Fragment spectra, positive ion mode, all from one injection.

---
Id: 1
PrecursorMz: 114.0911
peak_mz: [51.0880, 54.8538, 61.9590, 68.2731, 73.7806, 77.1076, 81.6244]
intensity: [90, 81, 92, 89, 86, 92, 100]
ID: Ion formula probably C6H12NO+. This scan alone may not settle the call. Much of the strong signal is not assigned to this ion. tR 19.2 min. Energy setting: 30.

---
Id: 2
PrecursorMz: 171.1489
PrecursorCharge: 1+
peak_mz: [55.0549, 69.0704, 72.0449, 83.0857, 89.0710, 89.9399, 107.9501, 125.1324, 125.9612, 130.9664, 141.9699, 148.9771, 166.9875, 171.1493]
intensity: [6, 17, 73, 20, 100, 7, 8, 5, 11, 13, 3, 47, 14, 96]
ann: ["C4H7+", "C5H9+", "C3H6NO+ (C6H13N lost)", "C6H11+ (C3H8N2O lost)", "C3H9N2O+ (C6H10 lost)", null, null, null, null, null, null, null, null, "precursor"]
ID: C9H19N2O+; most likely C9H18N2O as [M+H]+. No structure assigned. Estimated probability 0.87. tR 19.2 min. Energy setting: 30.
Ranked candidates for C9H18N2O [M+H]+: 3-Cyclohexyl-1,1-dimethylurea, CN(C)C(=O)NC1CCCCC1, p=0.49; none of these, p=0.51

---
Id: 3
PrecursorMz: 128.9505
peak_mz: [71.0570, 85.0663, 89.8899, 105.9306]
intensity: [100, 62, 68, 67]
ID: Ion formula probably C2H3Cl2O2+. Much of the strong signal is not assigned to this ion. tR 19.2 min. Energy setting: 30.

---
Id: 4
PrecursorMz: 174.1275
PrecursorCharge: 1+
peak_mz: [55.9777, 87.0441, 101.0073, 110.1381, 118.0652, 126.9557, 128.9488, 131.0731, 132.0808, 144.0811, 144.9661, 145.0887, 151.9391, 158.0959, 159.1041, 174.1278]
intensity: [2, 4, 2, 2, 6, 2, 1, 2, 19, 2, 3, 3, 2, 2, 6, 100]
ann: [null, null, null, null, "C8H8N+ (C4H8 lost)", null, null, "C9H9N+•", "C9H10N+ (C3H6 lost)", "C10H10N+ (C2H6 lost)", null, "C10H11N+•", null, "C11H12N+ (CH4 lost)", "C11H13N+•", "precursor"]
ID: [M+H]+ of C12H15N; a weak lead is 2,2,4-Trimethyl-1,2-dihydroquinoline, CC1=CC(C)(C)Nc2ccccc21 or something close to it. Class: Quinolines and derivatives. Estimated probability 0.70. tR 19.2 min. Energy setting: 30.
Ranked candidates for C12H15N [M+H]+: 2,2,4-Trimethyl-1,2-dihydroquinoline, CC1=CC(C)(C)Nc2ccccc21, p=0.42; none of these, p=0.58

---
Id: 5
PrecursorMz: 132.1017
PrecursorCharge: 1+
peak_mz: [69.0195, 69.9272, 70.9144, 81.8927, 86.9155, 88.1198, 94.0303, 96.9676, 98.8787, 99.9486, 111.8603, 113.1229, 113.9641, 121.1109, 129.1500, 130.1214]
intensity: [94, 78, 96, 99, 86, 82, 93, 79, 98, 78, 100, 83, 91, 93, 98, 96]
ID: Ion formula probably C6H14NO2+. Much of the strong signal is not assigned to this ion. tR 19.2 min. Energy setting: 30.

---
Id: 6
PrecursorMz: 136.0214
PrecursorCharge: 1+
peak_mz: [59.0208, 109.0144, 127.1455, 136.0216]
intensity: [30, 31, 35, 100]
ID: Ion formula probably C7H6NS+. tR 19.2 min. Energy setting: 30.

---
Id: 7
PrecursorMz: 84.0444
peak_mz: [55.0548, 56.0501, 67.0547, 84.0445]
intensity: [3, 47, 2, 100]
ann: [null, "C3H6N+ (CO lost)", null, "precursor"]
ID: C4H6NO+; most likely C4H5NO as [M+H]+. No structure assigned. Estimated probability 0.80. The spectrum may be mixed. tR 19.3 min. Energy setting: 30.

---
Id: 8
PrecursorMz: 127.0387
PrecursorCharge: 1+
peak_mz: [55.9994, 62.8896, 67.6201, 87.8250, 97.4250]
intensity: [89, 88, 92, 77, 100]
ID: Ion formula probably C6H7O3+. This ion alone may not settle the call. Much of the strong signal is not assigned to this ion. tR 19.3 min. Energy setting: 30.

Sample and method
Instrument: Thermo Scientific Q Exactive Plus
MassIVE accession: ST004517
